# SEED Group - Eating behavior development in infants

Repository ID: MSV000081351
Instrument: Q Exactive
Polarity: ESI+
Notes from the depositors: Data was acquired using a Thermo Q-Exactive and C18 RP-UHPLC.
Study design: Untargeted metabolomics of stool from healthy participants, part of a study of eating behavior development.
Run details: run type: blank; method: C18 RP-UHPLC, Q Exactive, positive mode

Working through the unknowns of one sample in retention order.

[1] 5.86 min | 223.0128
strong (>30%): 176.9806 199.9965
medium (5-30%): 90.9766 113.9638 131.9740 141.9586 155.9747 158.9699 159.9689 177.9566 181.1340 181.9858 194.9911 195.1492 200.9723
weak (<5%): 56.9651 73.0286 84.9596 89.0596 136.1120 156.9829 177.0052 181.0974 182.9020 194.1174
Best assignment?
Reads as inorganic or metal-containing ion.

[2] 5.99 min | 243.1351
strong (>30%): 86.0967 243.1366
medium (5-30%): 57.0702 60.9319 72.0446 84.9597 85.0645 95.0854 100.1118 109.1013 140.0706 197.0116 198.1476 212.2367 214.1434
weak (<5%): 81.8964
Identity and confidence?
By mass alone: 140.0706 C7H10NO2+, 109.1013 C8H13+, 100.1118 C6H14N+, 95.0854 C7H11+, 86.0967 C5H12N+, 72.0446 C3H6NO+, 57.0702 C4H9+. Commonly read as 86.0967 (leucine or isoleucine immonium), though other structures fit.

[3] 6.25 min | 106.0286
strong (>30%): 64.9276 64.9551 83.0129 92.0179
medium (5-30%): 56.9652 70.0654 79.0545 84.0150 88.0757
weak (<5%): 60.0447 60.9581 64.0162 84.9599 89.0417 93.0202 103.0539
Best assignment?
Unknown.

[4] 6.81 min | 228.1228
strong (>30%): 90.9766 162.0916 [C10H12NO+ loss of CH6O3] 182.1181 [C10H16NO2+ loss of CH2O2] 210.1126 [C11H16NO3+ loss of H2O] 228.1216 [C11H18NO4+ precursor]
medium (5-30%): 70.0650 [C4H8N+ loss of C7H10O4] 71.0859 [C5H11+ loss of C6H7NO4] 81.0336 [C5H5O+ loss of C6H13NO3] 81.0698 [C6H9+ loss of C5H9NO4] 82.0653 [C5H8N+ loss of C6H10O4] 83.0495 [C5H7O+ loss of C6H11NO3] 83.0857 [C6H11+ loss of C5H7NO4] 84.9598 86.0963 [C5H12N+ loss of C6H6O4] 91.9802 95.0856 [C7H11+ loss of C4H7NO4] 100.0756 [C5H10NO+ loss of C6H8O3] 112.0756 [C6H10NO+ loss of C5H8O3] 119.9750 163.9408 163.9651 168.0655 [C8H10NO3+ loss of C3H8O] 191.9405 192.1027 [C11H14NO2+ loss of 2 H2O] 200.9456
weak (<5%): 57.0706 [C4H9+ loss of C7H9NO4] 67.0544 [C5H7+ loss of C6H11NO4]
What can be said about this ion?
Best ion formula, uncertain: C11H18NO4+.

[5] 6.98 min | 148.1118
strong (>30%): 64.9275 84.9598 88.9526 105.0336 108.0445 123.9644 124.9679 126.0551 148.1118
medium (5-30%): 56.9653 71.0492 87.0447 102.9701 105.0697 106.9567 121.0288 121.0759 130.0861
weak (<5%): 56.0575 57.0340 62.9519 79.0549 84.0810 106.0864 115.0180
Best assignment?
Best ion formula, uncertain: C10H14N+. The call may need more than this one scan. Much of the strong signal is not assigned to this ion.

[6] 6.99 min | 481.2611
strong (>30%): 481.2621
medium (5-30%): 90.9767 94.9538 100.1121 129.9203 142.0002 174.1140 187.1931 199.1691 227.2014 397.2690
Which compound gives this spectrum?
Ion formula C20H42NaO11+; adduct and structure open. Another ion of the same compound would help confirm this.

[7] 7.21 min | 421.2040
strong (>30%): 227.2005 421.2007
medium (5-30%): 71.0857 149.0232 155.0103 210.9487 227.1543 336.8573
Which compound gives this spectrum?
By mass alone: 71.0857 C5H11+. Candidate ion formulas, none certain: C17H34NaO10+ (score 0.36, explains 82%).

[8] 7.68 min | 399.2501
strong (>30%): 57.0704 [C4H9+] 73.0286 [C3H5O2+] 89.0597 [C4H9O2+] 133.0858 [C6H13O3+]
medium (5-30%): 52.0191 71.0859 [C5H11+] 83.0858 [C6H11+] 85.1010 [C6H13+] 101.0597 [C5H9O2+] 111.0436 [C6H7O2+] 129.0545 [C6H9O3+] 184.1666 199.0727 [C6H16O5P+] 295.2477 346.4134 358.8162
What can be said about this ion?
Tentatively Tri(butoxyethyl)phosphate, CCCCOCCOP(=O)(OCCOCCCC)OCCOCCCC (C18H39O7P, [M+H]+).
Chance of each structure for C18H39O7P [M+H]+: Tri(butoxyethyl)phosphate, CCCCOCCOP(=O)(OCCOCCCC)OCCOCCCC: 0.70 | something else: 0.30

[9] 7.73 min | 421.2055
strong (>30%): 227.2002 [C14H27O2+ loss of C3H7NaO8] 421.2017 [C17H34NaO10+ precursor]
medium (5-30%): 90.9767 215.1380 321.1443
weak (<5%): 71.0860 [C5H11+] 197.0160
What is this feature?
Best ion formula, uncertain: C17H34NaO10+. Another ion of the same compound would help confirm this.

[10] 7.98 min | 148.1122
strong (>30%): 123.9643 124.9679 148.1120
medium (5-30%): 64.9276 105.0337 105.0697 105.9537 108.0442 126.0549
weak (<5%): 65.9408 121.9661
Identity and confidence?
Best ion formula, uncertain: C10H14N+. The call may need more than this one scan. Much of the strong signal is not assigned to this ion.

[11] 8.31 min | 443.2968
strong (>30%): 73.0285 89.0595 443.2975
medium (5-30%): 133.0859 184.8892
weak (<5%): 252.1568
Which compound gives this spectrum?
By mass alone: 133.0859 C6H13O3+, 89.0595 C4H9O2+, 73.0285 C3H5O2+. Commonly read as 133.0859 (polyethylene glycol unit), 89.0595 (polyethylene glycol unit), though other structures fit.

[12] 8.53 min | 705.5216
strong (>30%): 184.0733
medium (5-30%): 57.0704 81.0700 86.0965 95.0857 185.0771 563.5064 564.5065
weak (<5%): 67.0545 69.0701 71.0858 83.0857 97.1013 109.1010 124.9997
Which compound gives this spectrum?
By mass alone: 95.0857 C7H11+, 86.0965 C5H12N+, 81.0700 C6H9+, 57.0704 C4H9+.

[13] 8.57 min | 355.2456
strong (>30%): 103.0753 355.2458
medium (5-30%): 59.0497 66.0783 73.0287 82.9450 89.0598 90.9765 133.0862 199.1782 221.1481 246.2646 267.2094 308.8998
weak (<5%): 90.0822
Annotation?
By mass alone: 133.0862 C6H13O3+, 103.0753 C5H11O2+, 89.0598 C4H9O2+, 73.0287 C3H5O2+, 59.0497 C3H7O+. Commonly read as 133.0862 (polyethylene glycol unit), 89.0598 (polyethylene glycol unit), though other structures fit.

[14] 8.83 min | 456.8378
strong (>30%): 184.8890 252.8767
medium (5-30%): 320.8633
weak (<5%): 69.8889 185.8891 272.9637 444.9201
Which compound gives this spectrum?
Reads as inorganic or metal-containing ion.

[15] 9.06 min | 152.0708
strong (>30%): 110.0601 [C6H8NO+ loss of C2H2O] 152.0705 [C8H10NO2+ precursor]
medium (5-30%): 87.0037 88.0041 97.0095 109.0760 134.0602 [C8H8NO+ loss of H2O] 134.0712
Identity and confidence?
Tentatively Acetaminophen, CC(=O)Nc1ccc(O)cc1 (C8H9NO2, [M+H]+).
Chance of each structure for C8H9NO2 [M+H]+: Acetaminophen, CC(=O)Nc1ccc(O)cc1: 0.50 | 2-Acetamidophenol, CC(=O)Nc1ccccc1O: 0.05 | something else: 0.45
